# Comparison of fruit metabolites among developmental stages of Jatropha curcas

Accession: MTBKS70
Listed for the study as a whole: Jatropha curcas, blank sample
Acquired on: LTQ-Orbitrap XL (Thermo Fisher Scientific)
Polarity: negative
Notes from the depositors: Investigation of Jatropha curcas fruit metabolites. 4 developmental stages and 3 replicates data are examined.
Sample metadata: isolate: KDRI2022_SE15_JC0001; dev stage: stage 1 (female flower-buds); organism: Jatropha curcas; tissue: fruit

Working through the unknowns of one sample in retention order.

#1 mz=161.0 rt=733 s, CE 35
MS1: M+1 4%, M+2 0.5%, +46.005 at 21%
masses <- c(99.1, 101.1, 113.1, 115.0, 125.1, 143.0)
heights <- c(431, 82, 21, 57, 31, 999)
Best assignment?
Tentative composition C6H9O5-. This scan alone may not settle the call.

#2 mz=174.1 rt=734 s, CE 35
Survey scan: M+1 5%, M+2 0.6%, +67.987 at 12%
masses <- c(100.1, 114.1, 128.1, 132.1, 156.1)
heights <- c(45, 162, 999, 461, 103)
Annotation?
Tentative composition C7H12NO4-. This scan alone may not settle the call.

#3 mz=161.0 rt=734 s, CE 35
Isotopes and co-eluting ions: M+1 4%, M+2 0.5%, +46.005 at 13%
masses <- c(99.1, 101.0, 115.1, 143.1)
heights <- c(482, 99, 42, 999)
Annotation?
Tentative composition C6H9O5-.

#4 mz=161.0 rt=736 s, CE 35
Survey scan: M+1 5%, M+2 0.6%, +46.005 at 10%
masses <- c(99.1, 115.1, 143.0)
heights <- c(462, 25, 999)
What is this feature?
Tentative composition C6H9O5-. This scan alone may not settle the call.

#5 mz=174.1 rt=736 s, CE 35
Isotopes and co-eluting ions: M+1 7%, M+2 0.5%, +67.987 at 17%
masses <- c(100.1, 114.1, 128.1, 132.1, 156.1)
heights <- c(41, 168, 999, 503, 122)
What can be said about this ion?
Composition C7H12NO4-; not identified further. This scan alone may not settle the call.

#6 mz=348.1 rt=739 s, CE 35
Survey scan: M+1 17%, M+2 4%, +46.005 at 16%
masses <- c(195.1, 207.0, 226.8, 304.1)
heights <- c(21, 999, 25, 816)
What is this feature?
Tentative composition C16H18N3O4S-. This scan alone may not settle the call.

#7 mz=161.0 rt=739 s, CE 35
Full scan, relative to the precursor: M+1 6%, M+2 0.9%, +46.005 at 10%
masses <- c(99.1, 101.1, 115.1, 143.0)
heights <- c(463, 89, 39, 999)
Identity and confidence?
Tentative composition C6H9O5-. This scan alone may not settle the call.

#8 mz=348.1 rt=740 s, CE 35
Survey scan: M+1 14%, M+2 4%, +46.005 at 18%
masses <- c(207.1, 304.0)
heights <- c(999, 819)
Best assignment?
Tentative composition C16H18N3O4S-. This scan alone may not settle the call.
